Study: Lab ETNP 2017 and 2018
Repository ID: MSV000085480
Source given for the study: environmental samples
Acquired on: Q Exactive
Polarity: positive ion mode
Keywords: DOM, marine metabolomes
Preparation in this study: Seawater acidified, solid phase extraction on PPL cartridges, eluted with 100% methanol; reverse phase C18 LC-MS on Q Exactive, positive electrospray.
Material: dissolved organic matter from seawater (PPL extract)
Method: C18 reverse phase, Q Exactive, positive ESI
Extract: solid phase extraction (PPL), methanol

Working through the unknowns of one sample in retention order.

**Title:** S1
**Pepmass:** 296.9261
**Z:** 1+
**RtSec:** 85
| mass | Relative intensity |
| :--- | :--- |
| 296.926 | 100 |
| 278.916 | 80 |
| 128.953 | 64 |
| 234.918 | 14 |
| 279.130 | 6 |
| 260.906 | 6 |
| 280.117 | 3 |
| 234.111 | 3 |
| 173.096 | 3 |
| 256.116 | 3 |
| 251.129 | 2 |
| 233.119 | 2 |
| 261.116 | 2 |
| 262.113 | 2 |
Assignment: Reads as inorganic or metal-containing ion.

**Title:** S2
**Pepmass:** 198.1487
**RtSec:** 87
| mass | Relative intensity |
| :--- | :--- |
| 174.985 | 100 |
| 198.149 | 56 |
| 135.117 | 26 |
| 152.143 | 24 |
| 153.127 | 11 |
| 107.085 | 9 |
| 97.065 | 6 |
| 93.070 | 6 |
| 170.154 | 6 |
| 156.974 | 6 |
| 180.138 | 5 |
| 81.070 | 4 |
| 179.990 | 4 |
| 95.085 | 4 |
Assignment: The ion is C11H20NO2+.

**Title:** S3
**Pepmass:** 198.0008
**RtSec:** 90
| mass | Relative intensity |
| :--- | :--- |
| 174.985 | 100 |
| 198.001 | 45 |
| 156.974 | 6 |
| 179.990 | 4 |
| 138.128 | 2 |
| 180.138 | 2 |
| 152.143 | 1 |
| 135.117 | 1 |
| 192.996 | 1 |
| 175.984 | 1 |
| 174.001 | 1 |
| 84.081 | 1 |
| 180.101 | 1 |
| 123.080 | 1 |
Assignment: Reads as metal adduct ion.

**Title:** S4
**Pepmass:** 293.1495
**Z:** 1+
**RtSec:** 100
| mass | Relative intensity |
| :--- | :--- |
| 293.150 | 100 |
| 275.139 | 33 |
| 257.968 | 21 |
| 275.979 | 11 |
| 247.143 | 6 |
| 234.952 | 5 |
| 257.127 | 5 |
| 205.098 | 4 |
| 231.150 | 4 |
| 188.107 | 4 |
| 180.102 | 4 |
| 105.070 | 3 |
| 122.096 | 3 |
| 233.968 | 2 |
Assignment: C15H21N2O4+; most likely C15H20N2O4 as [M+H]+. No structure assigned. A better scan would help confirm this.
Peak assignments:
  m/z 293.150 C15H21N2O4+ (precursor)
  m/z 275.139 C15H19N2O3+ (loss of H2O)
  m/z 257.127 C15H17N2O2+ (loss of 2 H2O)
  m/z 247.143 C14H19N2O2+ (loss of CH2O2)
  m/z 231.150 C14H19N2O+ (loss of CH2O3)
  m/z 188.107 C12H14NO+
  m/z 180.102 C10H14NO2+
  m/z 122.096 C8H12N+
  m/z 105.070 C8H9+
Chance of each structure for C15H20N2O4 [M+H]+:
  Epiderstatin, CC1CC(C)C(O)=NC1=CC(=O)CC1CC(=O)N=C(O)C1 0.05
  Bripiodionen, CC(C)C1OC(=C2C(=O)C(CC(N)=O)N=C2O)C=CC1C 0.03
  COc1ccc(C2=NOC(CN)(C(=O)O)C2)cc1C(C)C 0.03
  none of these 0.89

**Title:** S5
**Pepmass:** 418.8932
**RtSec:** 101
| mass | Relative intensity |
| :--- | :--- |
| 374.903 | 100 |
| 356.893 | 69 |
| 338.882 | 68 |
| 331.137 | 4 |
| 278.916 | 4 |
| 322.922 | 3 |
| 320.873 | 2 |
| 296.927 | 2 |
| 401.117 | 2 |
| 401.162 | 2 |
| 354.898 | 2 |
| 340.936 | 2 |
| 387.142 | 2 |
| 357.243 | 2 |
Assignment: Reads as inorganic or metal-containing ion.

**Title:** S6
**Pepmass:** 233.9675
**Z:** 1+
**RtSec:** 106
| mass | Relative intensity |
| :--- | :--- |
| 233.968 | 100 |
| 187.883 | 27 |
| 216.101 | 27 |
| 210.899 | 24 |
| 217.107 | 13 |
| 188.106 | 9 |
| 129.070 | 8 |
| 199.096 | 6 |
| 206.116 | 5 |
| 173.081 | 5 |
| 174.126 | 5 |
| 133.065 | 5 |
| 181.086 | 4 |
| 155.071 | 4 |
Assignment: Unassigned.

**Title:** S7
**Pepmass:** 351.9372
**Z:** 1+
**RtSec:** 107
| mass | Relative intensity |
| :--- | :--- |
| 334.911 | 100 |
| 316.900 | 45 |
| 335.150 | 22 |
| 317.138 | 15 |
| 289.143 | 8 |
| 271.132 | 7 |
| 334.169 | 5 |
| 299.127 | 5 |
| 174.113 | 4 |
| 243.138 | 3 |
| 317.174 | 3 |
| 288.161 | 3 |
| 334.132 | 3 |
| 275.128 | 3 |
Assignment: Neutral losses: NH3 to 334.911, H2O + NH3 to 316.900.

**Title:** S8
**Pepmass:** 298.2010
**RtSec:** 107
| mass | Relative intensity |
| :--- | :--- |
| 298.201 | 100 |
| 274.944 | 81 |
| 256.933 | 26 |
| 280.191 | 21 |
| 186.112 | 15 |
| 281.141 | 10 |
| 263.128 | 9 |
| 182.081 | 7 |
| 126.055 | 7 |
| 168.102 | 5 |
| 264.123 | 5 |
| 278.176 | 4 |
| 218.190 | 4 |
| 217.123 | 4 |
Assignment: The ion is C16H28NO4+. A better scan would help confirm this.

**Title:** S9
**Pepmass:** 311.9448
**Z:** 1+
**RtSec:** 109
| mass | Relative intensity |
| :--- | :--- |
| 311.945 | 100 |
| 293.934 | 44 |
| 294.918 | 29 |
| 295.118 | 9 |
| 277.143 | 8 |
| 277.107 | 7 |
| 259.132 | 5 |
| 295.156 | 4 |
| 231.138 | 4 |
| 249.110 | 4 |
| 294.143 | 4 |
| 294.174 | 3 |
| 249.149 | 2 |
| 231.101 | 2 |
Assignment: Neutral losses: NH3 to 294.918, H2O to 293.934.

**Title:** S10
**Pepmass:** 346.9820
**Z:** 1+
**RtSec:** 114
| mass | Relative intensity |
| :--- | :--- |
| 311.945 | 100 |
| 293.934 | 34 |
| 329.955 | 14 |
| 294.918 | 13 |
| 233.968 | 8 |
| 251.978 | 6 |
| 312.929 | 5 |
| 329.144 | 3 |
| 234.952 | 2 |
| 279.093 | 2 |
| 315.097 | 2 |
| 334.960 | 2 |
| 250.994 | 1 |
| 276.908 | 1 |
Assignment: Reads as inorganic or metal-containing ion.

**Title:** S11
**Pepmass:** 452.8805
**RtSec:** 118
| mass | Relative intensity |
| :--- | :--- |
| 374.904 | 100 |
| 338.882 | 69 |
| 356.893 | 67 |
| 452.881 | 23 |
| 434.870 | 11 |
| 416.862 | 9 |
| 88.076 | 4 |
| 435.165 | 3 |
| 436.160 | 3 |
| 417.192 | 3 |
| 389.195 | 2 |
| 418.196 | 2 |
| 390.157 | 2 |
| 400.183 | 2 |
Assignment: Reads as inorganic or metal-containing ion.

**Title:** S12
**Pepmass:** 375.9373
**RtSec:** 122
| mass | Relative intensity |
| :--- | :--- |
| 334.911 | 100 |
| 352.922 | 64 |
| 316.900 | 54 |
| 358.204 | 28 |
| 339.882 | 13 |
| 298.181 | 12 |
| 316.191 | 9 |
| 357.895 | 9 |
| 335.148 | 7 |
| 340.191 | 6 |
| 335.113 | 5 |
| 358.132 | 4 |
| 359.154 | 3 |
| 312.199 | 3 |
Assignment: Reads as inorganic or metal-containing ion.

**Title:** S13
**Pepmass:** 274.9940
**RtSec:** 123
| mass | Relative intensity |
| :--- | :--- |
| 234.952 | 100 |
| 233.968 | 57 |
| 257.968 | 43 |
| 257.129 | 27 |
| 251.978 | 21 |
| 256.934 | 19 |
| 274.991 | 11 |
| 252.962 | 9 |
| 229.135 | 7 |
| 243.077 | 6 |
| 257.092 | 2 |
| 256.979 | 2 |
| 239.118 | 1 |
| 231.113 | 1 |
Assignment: Reads as inorganic or metal-containing ion.

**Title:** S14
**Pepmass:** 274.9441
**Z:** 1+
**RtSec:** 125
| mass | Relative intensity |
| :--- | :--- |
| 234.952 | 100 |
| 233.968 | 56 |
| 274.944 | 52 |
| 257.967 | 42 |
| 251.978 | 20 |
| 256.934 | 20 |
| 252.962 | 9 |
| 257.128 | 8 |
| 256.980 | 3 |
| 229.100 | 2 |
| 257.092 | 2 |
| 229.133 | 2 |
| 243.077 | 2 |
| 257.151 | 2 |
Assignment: Reads as inorganic or metal-containing ion.

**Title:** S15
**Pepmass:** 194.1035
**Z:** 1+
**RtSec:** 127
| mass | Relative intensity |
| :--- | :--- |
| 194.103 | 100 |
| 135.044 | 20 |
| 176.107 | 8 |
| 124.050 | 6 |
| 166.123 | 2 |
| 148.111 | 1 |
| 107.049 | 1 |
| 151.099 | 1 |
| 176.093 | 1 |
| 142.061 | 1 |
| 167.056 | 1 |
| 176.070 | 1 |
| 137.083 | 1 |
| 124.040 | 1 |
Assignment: Tentative composition C8H12N5O+. A better scan would help confirm this.
